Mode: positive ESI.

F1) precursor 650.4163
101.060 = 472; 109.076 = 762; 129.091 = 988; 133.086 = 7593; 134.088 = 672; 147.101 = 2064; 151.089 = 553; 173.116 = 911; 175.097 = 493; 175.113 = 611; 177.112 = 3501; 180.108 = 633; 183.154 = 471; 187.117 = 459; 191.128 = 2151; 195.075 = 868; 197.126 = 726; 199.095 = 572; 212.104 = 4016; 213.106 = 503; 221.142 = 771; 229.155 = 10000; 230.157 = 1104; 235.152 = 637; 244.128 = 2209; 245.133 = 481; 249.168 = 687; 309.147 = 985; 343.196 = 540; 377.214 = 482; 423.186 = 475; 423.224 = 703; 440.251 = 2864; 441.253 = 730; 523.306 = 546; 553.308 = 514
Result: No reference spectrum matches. Formula: undetermined. Low-mass fragments fit 133.086 C6H13O3+, 129.091 C7H13O2+, 109.076 C6H9N2+. Often a marker: 133.086 (polyethylene glycol unit); isomers are possible. Eluted at 7.0 min.

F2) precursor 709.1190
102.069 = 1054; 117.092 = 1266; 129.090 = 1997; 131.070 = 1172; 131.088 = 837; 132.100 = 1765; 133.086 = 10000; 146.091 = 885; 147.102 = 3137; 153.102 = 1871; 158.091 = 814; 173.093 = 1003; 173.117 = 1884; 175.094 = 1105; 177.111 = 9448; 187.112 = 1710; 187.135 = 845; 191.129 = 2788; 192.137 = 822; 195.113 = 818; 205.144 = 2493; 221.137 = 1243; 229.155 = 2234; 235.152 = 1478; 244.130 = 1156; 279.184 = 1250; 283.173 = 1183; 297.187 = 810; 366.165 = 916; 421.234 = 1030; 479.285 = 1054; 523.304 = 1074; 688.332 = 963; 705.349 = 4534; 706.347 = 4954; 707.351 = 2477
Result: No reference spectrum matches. Formula: undetermined. Low-mass fragments fit 147.102 C7H15O3+, 133.086 C6H13O3+, 131.070 C6H11O3+. Often a marker: 133.086 (polyethylene glycol unit); isomers are possible. Eluted at 7.0 min.

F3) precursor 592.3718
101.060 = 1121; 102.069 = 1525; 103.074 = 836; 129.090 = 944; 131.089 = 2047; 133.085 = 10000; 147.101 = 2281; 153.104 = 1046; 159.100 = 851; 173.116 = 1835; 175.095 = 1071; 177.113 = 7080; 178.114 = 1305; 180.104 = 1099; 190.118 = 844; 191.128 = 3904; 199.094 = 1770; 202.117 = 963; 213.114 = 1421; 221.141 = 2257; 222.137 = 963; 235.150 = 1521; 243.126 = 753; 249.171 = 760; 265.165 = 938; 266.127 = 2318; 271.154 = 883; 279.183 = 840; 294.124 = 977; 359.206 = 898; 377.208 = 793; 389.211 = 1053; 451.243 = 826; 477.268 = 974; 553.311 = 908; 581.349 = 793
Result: Ion formula probably C26H58NO11S+. Estimated probability 0.58. Eluted at 6.9 min.
Annotated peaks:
  101.060 = C5H9O2+
  103.074 = C5H11O2+
  129.090 = C7H13O2+
  131.089 = C7H15S+
  133.085 = C6H13O3+
  147.101 = C7H15O3+
  173.116 = C9H17O3+
  177.113 = C8H17O4+
  180.104 = C7H18NO2S+
  191.128 = C9H19O4+
  221.141 = C13H19NO2+•
  249.171 = C12H25O5+
  265.165 = C12H25O6+
  271.154 = C14H23O5+

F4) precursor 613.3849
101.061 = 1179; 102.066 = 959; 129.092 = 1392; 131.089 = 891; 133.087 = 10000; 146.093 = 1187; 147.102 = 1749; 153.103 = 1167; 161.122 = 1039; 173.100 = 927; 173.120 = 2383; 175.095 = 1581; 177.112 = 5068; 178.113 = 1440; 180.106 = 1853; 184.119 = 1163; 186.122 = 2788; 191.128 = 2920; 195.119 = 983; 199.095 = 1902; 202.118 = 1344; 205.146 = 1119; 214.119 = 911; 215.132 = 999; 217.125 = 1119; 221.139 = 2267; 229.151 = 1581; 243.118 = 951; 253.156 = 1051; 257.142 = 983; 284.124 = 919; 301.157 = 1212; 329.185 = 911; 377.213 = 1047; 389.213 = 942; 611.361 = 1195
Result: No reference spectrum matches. Formula: undetermined. Low-mass fragments fit 153.103 C8H13N2O+, 147.102 C7H15O3+, 102.066 C3H8N3O+. Eluted at 7.1 min.

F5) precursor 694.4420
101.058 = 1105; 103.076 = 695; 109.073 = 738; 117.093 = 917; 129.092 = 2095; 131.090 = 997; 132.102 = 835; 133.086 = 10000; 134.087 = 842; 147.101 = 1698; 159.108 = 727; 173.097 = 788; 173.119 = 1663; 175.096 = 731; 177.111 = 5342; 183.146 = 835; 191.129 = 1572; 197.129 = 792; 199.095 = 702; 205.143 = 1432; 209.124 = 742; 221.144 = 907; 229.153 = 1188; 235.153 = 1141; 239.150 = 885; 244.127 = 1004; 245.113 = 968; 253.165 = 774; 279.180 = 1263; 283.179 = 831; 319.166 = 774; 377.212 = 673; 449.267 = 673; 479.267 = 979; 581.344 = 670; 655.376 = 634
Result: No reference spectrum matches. Formula: undetermined. Low-mass fragments fit 133.086 C6H13O3+, 129.092 C7H13O2+, 103.076 C5H11O2+. Often a marker: 133.086 (polyethylene glycol unit); isomers are possible. Eluted at 7.0 min.

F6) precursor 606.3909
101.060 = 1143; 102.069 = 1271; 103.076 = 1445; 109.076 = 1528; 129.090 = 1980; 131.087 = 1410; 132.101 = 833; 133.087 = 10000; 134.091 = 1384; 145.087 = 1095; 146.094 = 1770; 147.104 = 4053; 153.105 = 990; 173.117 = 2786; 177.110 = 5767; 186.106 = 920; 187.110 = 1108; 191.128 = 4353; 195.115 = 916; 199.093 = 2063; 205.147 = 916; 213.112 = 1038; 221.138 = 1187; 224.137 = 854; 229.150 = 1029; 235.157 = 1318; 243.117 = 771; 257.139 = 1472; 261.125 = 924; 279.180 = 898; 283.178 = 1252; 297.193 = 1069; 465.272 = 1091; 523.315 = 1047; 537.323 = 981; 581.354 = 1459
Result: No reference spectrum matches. Formula: undetermined. Low-mass fragments fit 109.076 C6H9N2+, 101.060 C5H9O2+. Eluted at 7.1 min.

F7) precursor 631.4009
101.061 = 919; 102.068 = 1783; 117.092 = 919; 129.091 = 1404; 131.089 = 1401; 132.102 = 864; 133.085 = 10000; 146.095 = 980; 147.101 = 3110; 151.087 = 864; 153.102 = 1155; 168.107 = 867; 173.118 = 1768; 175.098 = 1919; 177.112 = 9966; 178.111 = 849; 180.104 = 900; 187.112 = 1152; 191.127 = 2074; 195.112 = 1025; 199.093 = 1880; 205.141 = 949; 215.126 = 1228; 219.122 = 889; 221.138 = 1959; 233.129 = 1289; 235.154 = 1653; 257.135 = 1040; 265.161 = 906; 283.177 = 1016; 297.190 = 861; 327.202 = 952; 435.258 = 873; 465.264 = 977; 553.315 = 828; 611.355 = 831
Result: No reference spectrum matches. Formula: undetermined. Low-mass fragments fit 173.118 C9H17O3+, 151.087 C8H11N2O+, 132.102 C6H14NO2+, 129.091 C7H13O2+. Eluted at 6.9 min.

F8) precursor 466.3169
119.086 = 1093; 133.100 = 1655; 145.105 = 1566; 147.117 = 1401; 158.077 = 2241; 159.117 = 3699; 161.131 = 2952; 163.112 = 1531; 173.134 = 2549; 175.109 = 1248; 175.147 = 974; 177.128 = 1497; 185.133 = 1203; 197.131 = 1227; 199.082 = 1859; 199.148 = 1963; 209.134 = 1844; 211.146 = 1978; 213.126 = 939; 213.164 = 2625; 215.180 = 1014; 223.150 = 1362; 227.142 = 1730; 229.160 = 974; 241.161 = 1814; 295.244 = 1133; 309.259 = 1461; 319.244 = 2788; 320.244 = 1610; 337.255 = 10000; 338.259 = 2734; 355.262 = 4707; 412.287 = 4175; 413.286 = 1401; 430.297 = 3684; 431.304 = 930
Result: Ion formula C26H44NO6+; adduct and structure open. This scan alone may not settle the call. Eluted at 7.1 min.

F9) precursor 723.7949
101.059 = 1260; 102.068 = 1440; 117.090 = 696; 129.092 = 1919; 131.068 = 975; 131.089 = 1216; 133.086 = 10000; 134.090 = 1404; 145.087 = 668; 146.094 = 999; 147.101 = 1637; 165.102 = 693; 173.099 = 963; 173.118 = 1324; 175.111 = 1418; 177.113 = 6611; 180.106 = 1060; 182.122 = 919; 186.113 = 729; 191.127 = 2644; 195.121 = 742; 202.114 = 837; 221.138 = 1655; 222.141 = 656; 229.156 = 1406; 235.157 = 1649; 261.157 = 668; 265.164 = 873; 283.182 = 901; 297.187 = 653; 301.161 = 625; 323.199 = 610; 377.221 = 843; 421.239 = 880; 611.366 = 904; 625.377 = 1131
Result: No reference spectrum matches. Formula: undetermined. Low-mass fragments fit 173.118 C9H17O3+, 165.102 C9H13N2O+, 145.087 C7H13O3+, 133.086 C6H13O3+. Often a marker: 133.086 (polyethylene glycol unit); isomers are possible. Eluted at 7.0 min.

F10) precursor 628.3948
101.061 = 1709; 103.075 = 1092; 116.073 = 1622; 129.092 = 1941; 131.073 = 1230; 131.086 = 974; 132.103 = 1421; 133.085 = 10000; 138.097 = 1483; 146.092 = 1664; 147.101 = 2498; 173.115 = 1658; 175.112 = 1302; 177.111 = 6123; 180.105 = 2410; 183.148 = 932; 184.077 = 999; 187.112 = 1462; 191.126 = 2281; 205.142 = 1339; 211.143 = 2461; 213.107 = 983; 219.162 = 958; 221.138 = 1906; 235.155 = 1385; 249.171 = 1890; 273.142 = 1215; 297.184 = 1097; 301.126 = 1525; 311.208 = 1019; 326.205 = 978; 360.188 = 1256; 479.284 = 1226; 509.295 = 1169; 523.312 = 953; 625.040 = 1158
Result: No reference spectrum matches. Tentative formulas, best first: C35H54N3O7+ 0.13. Low-mass fragments fit 147.101 C7H15O3+, 146.092 C5H12N3O2+, 131.086 C10H11+. Eluted at 7.1 min.

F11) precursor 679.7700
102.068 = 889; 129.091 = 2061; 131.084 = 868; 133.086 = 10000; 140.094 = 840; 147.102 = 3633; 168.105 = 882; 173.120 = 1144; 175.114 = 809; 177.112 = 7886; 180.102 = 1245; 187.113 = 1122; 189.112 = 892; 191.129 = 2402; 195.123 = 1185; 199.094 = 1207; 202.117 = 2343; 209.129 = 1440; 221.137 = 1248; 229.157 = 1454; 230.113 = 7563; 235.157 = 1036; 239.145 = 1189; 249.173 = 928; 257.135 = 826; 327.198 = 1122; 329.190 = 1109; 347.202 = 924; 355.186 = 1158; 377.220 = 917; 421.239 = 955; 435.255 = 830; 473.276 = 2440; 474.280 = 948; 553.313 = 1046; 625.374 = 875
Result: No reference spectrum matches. Formula: undetermined. Low-mass fragments fit 147.102 C7H15O3+, 133.086 C6H13O3+. Often a marker: 133.086 (polyethylene glycol unit); isomers are possible. Eluted at 7.0 min.

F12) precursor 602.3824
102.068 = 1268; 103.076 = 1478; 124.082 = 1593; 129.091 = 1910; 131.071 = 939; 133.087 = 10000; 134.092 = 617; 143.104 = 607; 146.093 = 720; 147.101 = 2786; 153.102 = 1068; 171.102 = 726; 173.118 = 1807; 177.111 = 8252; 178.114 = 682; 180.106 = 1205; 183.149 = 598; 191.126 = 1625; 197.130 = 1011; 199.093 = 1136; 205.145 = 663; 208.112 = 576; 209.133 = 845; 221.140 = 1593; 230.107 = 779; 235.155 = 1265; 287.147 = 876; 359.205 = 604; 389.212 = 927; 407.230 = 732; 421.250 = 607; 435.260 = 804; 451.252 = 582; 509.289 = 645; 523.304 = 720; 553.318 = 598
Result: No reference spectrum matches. Formula: undetermined. Low-mass fragments fit 171.102 C9H15O3+, 131.071 C6H11O3+, 103.076 C5H11O2+. Eluted at 6.9 min.

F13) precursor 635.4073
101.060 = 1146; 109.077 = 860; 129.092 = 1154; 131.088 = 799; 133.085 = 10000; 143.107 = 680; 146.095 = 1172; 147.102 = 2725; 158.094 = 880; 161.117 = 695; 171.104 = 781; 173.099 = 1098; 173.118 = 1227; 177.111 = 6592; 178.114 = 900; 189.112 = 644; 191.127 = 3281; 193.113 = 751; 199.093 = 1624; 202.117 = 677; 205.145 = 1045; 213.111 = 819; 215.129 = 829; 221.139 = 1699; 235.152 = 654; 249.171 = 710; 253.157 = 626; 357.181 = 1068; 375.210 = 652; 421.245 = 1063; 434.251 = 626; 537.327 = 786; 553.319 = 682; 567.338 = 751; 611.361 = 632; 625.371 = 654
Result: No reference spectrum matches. Formula: undetermined. Low-mass fragments fit 173.118 C9H17O3+, 161.117 C8H17O3+, 147.102 C7H15O3+, 143.107 C8H15O2+, 101.060 C5H9O2+. Eluted at 7.0 min.

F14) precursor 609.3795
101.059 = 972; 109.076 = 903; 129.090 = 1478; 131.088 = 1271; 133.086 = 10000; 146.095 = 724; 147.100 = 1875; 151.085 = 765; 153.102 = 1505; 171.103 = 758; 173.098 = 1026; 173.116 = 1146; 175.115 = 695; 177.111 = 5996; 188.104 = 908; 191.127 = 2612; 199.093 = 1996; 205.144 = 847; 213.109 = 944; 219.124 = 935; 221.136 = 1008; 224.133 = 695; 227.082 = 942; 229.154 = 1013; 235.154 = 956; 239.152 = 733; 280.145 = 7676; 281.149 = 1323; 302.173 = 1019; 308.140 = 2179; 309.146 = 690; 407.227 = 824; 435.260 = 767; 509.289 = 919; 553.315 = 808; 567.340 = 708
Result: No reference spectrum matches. Formula: undetermined. Low-mass fragments fit 153.102 C8H13N2O+, 133.086 C6H13O3+, 109.076 C6H9N2+. Often a marker: 133.086 (polyethylene glycol unit); isomers are possible. Eluted at 6.9 min.

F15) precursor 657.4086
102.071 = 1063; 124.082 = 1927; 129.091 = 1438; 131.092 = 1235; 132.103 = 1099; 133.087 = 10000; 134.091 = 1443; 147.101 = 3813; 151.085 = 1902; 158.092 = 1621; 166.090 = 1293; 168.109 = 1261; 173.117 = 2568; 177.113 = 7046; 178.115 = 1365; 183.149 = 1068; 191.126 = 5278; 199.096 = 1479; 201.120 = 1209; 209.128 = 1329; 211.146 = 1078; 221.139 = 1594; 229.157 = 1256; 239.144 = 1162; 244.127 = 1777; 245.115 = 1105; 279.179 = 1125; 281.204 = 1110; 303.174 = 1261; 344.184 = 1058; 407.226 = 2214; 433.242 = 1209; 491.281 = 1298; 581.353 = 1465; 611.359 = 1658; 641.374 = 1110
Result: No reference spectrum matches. Formula: undetermined. Low-mass fragments fit 158.092 C6H12N3O2+, 133.087 C6H13O3+, 129.091 C7H13O2+. Often a marker: 133.087 (polyethylene glycol unit); isomers are possible. Eluted at 7.1 min.

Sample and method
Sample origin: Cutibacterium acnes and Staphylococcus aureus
Acquired on: maXis
Run details: setting: anaerobic; extract: methanol-water (4:1); medium: BHI with XAD16; material: culture XAD16 extract; strain: KPA171202 and JE2; treatment: coculture; method: C18 reversed phase, maXis Q-TOF, ESI positive
Title: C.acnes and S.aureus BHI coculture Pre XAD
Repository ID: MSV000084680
